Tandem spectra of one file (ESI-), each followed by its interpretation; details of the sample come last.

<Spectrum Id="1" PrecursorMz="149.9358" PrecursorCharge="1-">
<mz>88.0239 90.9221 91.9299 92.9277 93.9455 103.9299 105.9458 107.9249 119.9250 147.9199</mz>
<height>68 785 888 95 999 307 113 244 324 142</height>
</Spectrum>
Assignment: Reads as inorganic or metal-containing ion. Retention time: 803 s. Energy setting: 21.5.

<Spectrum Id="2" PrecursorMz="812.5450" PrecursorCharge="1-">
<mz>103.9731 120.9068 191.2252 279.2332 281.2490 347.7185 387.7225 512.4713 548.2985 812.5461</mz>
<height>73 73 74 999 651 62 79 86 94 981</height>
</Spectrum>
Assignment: C44H79NO10P-; most likely C44H80NO10P as [M-H]-. No structure assigned. Likely class: Glycerophospholipids. Retention time: 799 s. Energy setting: 21.5.
Fragment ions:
- 812.5461 precursor
- 548.2985 C26H47NO9P-
- 281.2490 C18H33O2-
- 279.2332 C18H31O2-

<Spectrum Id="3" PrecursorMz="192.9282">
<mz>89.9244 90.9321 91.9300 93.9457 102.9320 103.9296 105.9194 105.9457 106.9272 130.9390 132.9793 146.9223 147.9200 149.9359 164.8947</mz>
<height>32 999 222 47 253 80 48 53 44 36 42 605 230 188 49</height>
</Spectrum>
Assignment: Reads as inorganic or metal-containing ion. Retention time: 820 s. Energy setting: 21.5.

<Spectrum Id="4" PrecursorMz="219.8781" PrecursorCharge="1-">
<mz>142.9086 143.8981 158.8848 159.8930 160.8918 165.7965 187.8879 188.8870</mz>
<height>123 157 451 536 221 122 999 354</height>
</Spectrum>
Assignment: Reads as inorganic or metal-containing ion. Retention time: 803 s. Energy setting: 21.5.

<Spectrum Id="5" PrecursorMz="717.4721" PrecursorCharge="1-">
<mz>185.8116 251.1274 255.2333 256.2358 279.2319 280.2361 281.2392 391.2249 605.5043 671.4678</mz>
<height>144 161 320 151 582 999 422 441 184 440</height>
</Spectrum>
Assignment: Composition C38H70O10P-; not identified further. Retention time: 818 s. Energy setting: 21.5.

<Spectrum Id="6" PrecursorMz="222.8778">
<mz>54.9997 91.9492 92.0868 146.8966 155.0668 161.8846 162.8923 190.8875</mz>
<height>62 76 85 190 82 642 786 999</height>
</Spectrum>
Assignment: Reads as inorganic or metal-containing ion. Retention time: 809 s. Energy setting: 21.5.

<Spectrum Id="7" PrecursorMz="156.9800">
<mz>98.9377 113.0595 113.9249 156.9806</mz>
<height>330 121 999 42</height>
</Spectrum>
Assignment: Reads as inorganic or metal-containing ion. Retention time: 805 s. Energy setting: 21.5.

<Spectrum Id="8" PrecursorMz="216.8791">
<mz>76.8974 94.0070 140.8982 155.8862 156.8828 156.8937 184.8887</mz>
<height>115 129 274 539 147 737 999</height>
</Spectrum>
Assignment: Reads as inorganic or metal-containing ion. Retention time: 807 s. Energy setting: 21.5.

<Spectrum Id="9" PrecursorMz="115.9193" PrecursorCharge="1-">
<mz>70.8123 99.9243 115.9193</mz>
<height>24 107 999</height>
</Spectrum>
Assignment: Reads as inorganic or metal-containing ion. This scan alone may not settle the call. Retention time: 802 s. Energy setting: 21.5.

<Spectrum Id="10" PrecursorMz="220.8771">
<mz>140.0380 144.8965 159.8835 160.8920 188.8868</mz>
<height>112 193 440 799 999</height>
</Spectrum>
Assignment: Reads as inorganic or metal-containing ion. Retention time: 801 s. Energy setting: 21.5.

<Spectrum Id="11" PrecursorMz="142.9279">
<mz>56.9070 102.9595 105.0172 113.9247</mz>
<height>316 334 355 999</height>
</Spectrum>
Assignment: Reads as inorganic or metal-containing ion. The spectrum may be mixed. Retention time: 808 s. Energy setting: 21.5.

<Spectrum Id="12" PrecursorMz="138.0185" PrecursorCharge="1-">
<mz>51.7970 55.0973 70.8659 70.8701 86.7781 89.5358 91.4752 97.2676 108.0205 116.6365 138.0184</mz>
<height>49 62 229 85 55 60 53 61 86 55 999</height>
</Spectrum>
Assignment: Reads as inorganic or metal-containing ion. This scan alone may not settle the call. Retention time: 816 s. Energy setting: 21.5.

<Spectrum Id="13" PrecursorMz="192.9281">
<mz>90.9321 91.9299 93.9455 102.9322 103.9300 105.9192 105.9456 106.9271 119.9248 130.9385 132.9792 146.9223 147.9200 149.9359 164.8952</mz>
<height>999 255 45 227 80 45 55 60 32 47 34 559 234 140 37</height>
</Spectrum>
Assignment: Reads as inorganic or metal-containing ion. Retention time: 799 s. Energy setting: 21.5.

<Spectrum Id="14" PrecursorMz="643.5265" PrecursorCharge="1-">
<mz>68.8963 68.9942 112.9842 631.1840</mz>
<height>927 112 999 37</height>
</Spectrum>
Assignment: Reads as inorganic or metal-containing ion. Retention time: 801 s. Energy setting: 21.5.

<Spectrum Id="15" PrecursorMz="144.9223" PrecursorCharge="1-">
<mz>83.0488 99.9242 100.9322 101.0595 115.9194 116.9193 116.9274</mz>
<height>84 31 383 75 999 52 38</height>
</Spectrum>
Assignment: Reads as inorganic or metal-containing ion. Retention time: 803 s. Energy setting: 21.5.

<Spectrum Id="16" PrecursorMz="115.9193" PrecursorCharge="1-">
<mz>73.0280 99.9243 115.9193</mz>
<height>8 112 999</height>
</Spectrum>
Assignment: Reads as inorganic or metal-containing ion. This scan alone may not settle the call. Retention time: 812 s. Energy setting: 21.5.

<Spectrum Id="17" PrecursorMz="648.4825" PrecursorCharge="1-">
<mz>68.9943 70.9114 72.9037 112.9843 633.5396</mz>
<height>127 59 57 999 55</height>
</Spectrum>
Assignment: Tentative composition C36H67NNaO7-. This ion alone may not settle the call. Retention time: 799 s. Energy setting: 21.5.

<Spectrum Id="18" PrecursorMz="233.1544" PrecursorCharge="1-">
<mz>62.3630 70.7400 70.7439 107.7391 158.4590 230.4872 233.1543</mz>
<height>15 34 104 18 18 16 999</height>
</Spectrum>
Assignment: Tentative composition C15H21O2-. This scan alone may not settle the call. Retention time: 815 s. Energy setting: 21.5.

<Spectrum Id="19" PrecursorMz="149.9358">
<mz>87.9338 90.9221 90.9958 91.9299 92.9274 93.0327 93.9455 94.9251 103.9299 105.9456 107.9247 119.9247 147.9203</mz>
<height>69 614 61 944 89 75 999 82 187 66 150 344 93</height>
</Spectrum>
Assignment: Reads as inorganic or metal-containing ion. Retention time: 824 s. Energy setting: 21.5.

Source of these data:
Organism or sample type: Solanum lycopersicum
MS platform: Thermo Q Exactive Plus Orbitrap
Preparation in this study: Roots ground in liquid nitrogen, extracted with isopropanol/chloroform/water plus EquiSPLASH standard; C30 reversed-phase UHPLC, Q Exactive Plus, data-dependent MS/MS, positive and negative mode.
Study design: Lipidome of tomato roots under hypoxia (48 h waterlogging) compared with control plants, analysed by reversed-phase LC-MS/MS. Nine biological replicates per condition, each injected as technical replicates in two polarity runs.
Material: roots
Treatment: hypoxia (48 h waterlogging)
Method: C30 reversed phase, negative mode
Strain: Moneymaker
Extract: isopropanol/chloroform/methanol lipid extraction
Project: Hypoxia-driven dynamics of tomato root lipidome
